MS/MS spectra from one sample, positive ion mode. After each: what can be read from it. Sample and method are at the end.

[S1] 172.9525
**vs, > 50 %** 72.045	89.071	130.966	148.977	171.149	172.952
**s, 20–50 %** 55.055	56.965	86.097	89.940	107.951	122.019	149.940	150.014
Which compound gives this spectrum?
Not annotated. Eluted at 1.0 min.

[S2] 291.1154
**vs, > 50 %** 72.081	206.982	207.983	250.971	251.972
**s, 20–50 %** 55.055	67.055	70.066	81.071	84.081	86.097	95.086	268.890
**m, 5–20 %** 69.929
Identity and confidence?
Best ion formula, uncertain: C15H19N2O2S+. Eluted at 1.8 min.

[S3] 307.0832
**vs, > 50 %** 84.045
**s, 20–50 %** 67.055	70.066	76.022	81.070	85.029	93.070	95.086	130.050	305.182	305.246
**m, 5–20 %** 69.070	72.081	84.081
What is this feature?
Small ions: 95.086 C7H11+, 93.070 C7H9+, 85.029 C4H5O2+, 84.081 C5H10N+, 84.045 C4H6NO+, 81.070 C6H9+, 70.066 C4H8N+, 67.055 C5H7+. Often a marker: 84.081 (lysine or pipecolate immonium), 84.045 (glutamate or glutamine fragment), 70.066 (proline immonium); isomers are possible. Eluted at 1.9 min.

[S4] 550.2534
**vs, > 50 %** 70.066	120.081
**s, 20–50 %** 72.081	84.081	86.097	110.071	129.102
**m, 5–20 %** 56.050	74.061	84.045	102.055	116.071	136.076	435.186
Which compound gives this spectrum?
Small ions: 129.102 C6H13N2O+, 120.081 C8H10N+, 110.071 C5H8N3+, 86.097 C5H12N+, 84.081 C5H10N+, 84.045 C4H6NO+, 72.081 C4H10N+, 70.066 C4H8N+. Often a marker: 120.081 (phenylalanine immonium), 110.071 (histidine immonium), 84.081 (lysine or pipecolate immonium); isomers are possible. Tentative formulas, best first: C30H36N3O7+ 0.25. Eluted at 2.3 min.

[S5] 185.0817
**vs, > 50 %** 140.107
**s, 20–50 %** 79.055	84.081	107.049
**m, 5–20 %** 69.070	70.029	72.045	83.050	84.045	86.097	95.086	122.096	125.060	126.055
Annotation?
Small ions: 122.096 C8H12N+, 107.049 C7H7O+, 95.086 C7H11+, 83.050 C5H7O+, 79.055 C6H7+, 69.070 C5H9+. Eluted at 2.3 min.

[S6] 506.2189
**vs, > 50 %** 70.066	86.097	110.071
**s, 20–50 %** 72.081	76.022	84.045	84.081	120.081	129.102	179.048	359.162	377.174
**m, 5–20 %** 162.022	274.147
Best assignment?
Small ions: 120.081 C8H10N+, 110.071 C5H8N3+, 86.097 C5H12N+, 84.081 C5H10N+, 84.045 C4H6NO+, 72.081 C4H10N+, 70.066 C4H8N+. Often a marker: 120.081 (phenylalanine immonium), 110.071 (histidine immonium), 84.081 (lysine or pipecolate immonium); isomers are possible. Eluted at 2.4 min.

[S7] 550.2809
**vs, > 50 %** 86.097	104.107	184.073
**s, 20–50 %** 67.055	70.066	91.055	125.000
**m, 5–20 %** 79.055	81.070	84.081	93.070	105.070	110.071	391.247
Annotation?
Small ions: 105.070 C8H9+, 104.107 C5H14NO+, 91.055 C7H7+, 86.097 C5H12N+, 81.070 C6H9+, 79.055 C6H7+, 70.066 C4H8N+, 67.055 C5H7+. Often a marker: 104.107 (choline), 91.055 (benzyl or tropylium), 70.066 (proline immonium); isomers are possible. Eluted at 2.5 min.

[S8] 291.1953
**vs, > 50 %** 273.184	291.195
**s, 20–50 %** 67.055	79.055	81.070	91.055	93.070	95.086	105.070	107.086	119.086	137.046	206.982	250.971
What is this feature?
The ion is C18H27O3+. Eluted at 2.5 min.

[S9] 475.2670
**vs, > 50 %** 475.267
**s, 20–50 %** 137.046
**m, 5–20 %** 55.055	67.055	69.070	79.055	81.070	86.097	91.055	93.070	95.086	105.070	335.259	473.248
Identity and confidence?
Small ions: 95.086 C7H11+, 93.070 C7H9+, 91.055 C7H7+, 86.097 C5H12N+, 81.070 C6H9+, 79.055 C6H7+, 67.055 C5H7+, 55.055 C4H7+. Often a marker: 91.055 (benzyl or tropylium); isomers are possible. Eluted at 2.7 min.

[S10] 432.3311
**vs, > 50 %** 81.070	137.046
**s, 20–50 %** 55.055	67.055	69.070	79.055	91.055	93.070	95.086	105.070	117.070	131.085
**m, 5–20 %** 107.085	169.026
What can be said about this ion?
Best ion formula, uncertain: C23H46NO6+. Another ion of the same compound would help confirm this. Eluted at 2.8 min.

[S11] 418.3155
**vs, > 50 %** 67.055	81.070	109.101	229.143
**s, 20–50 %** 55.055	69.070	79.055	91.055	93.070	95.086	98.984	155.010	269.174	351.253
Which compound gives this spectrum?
Likely formula C22H40O6 ([M+NH4]+, ion C22H44NO6+). Eluted at 2.9 min.

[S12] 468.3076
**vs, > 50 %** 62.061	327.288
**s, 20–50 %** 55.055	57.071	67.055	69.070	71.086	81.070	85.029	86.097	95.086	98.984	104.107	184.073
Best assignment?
Precursor loses C2H8NO4P to 327.288. The ion is C22H47NO7P+. Eluted at 3.0 min.

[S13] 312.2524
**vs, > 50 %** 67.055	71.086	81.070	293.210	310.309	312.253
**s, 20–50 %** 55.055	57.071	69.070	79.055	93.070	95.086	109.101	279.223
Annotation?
The ion is C18H34NO3+. Eluted at 3.0 min.

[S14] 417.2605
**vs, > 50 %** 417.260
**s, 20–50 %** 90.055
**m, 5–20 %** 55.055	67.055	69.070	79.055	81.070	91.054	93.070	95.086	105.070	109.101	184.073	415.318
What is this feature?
Best ion formula, uncertain: C23H38NaO5+. Eluted at 3.0 min.

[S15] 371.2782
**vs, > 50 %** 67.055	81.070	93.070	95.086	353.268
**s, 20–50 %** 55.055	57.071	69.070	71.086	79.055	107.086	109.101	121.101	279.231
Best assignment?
Precursor loses H2O to 353.268. The ion is C21H39O5+. Eluted at 3.1 min.

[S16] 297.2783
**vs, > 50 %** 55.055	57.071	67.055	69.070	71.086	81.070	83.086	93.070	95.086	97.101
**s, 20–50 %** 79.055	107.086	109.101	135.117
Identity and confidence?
Tentatively the lipid FA 18:1 methyl ester (C19H36O2, [M+H]+). Eluted at 3.3 min.

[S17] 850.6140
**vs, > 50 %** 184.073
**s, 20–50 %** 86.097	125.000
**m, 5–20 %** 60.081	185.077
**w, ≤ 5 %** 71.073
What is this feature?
Small ions: 86.097 C5H12N+, 60.081 C3H10N+. Eluted at 3.3 min.

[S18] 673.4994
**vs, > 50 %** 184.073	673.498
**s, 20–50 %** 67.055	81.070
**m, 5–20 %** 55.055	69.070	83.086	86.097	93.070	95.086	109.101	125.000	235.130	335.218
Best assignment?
Small ions: 109.101 C8H13+, 95.086 C7H11+, 93.070 C7H9+, 86.097 C5H12N+, 81.070 C6H9+, 69.070 C5H9+, 67.055 C5H7+, 55.055 C4H7+. Eluted at 3.7 min.

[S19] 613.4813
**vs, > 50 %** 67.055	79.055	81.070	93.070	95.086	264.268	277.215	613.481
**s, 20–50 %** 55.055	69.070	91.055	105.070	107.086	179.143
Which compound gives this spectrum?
Small ions: 95.086 C7H11+, 93.070 C7H9+, 91.055 C7H7+, 81.070 C6H9+, 79.055 C6H7+, 69.070 C5H9+, 67.055 C5H7+, 55.055 C4H7+. Often a marker: 91.055 (benzyl or tropylium); isomers are possible. Eluted at 3.8 min.

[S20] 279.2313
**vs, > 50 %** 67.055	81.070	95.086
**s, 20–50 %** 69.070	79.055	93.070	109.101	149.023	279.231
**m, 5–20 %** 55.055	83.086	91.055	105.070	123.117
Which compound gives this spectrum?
Tentatively the lipid FA 18:2;O (C18H32O3, [M+H-H2O]+). Eluted at 3.9 min.

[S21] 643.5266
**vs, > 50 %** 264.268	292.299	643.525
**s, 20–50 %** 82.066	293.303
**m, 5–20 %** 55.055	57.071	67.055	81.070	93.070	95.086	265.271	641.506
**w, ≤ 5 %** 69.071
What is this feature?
Small ions: 95.086 C7H11+, 93.070 C7H9+, 82.066 C5H8N+, 81.070 C6H9+, 67.055 C5H7+, 57.071 C4H9+, 55.055 C4H7+. Eluted at 5.0 min.

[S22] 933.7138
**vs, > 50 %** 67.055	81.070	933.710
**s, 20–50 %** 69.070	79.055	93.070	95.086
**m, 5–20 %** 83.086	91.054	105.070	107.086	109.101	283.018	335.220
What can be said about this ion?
Small ions: 107.086 C8H11+, 95.086 C7H11+, 93.070 C7H9+, 91.054 C7H7+, 81.070 C6H9+, 79.055 C6H7+, 69.070 C5H9+, 67.055 C5H7+. Often a marker: 91.054 (benzyl or tropylium); isomers are possible. Eluted at 5.4 min.

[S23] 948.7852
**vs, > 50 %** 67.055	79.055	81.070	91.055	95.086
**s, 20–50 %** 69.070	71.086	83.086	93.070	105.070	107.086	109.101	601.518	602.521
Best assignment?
Small ions: 109.101 C8H13+, 95.086 C7H11+, 93.070 C7H9+, 91.055 C7H7+, 81.070 C6H9+, 79.055 C6H7+, 69.070 C5H9+, 67.055 C5H7+. Often a marker: 91.055 (benzyl or tropylium); isomers are possible. Eluted at 5.5 min.

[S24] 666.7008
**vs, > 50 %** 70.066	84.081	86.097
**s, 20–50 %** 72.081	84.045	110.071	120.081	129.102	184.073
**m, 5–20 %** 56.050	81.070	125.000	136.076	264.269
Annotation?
Small ions: 120.081 C8H10N+, 110.071 C5H8N3+, 86.097 C5H12N+, 84.081 C5H10N+, 84.045 C4H6NO+, 72.081 C4H10N+, 70.066 C4H8N+, 56.050 C3H6N+. Often a marker: 120.081 (phenylalanine immonium), 110.071 (histidine immonium), 84.081 (lysine or pipecolate immonium); isomers are possible. Eluted at 5.8 min.

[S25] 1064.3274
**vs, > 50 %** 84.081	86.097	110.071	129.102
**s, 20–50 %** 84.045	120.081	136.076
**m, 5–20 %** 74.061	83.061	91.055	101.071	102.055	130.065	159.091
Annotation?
Small ions: 159.091 C10H11N2+, 120.081 C8H10N+, 110.071 C5H8N3+, 91.055 C7H7+, 86.097 C5H12N+, 84.081 C5H10N+, 84.045 C4H6NO+, 83.061 C4H7N2+. Often a marker: 120.081 (phenylalanine immonium), 110.071 (histidine immonium), 84.081 (lysine or pipecolate immonium); isomers are possible. Eluted at 5.8 min.

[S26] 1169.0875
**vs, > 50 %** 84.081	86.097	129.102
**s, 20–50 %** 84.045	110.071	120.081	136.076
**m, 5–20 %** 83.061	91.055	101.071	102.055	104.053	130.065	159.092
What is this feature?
Small ions: 136.076 C8H10NO+, 120.081 C8H10N+, 110.071 C5H8N3+, 91.055 C7H7+, 86.097 C5H12N+, 84.081 C5H10N+, 84.045 C4H6NO+, 83.061 C4H7N2+. Often a marker: 136.076 (tyrosine immonium), 120.081 (phenylalanine immonium), 110.071 (histidine immonium); isomers are possible. Eluted at 5.8 min.

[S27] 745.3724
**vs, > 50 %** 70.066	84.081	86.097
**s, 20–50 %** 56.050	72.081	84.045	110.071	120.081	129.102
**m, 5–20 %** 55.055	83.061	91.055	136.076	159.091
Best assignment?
Small ions: 120.081 C8H10N+, 110.071 C5H8N3+, 86.097 C5H12N+, 84.081 C5H10N+, 84.045 C4H6NO+, 72.081 C4H10N+, 70.066 C4H8N+, 56.050 C3H6N+. Often a marker: 120.081 (phenylalanine immonium), 110.071 (histidine immonium), 84.081 (lysine or pipecolate immonium); isomers are possible. Eluted at 5.9 min.

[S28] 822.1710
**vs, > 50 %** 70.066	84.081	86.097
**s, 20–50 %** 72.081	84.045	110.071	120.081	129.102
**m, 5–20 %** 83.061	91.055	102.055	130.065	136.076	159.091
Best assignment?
Small ions: 136.076 C8H10NO+, 120.081 C8H10N+, 110.071 C5H8N3+, 86.097 C5H12N+, 84.081 C5H10N+, 84.045 C4H6NO+, 72.081 C4H10N+, 70.066 C4H8N+. Often a marker: 136.076 (tyrosine immonium), 120.081 (phenylalanine immonium), 110.071 (histidine immonium); isomers are possible. Eluted at 5.9 min.

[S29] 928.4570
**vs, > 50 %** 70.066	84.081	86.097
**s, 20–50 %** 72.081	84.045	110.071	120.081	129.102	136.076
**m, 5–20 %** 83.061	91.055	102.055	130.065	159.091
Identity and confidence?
Small ions: 159.091 C10H11N2+, 120.081 C8H10N+, 110.071 C5H8N3+, 86.097 C5H12N+, 84.081 C5H10N+, 84.045 C4H6NO+, 72.081 C4H10N+, 70.066 C4H8N+. Often a marker: 120.081 (phenylalanine immonium), 110.071 (histidine immonium), 86.097 (leucine or isoleucine immonium); isomers are possible. Eluted at 5.9 min.

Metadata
Organism: Mus musculus
Mass spectrometer: Q Exactive Plus
Study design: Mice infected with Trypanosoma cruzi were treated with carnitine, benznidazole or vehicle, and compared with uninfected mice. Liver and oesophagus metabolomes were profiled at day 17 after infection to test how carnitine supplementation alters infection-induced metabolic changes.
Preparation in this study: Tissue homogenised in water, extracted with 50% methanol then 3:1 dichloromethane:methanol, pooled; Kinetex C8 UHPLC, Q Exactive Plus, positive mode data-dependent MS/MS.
Treatment: infected, benznidazole
Method: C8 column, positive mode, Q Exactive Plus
Strain: C3H/HeJ
Health: acute Chagas disease
Material: oesophagus
Time: 17 days after infection
Project: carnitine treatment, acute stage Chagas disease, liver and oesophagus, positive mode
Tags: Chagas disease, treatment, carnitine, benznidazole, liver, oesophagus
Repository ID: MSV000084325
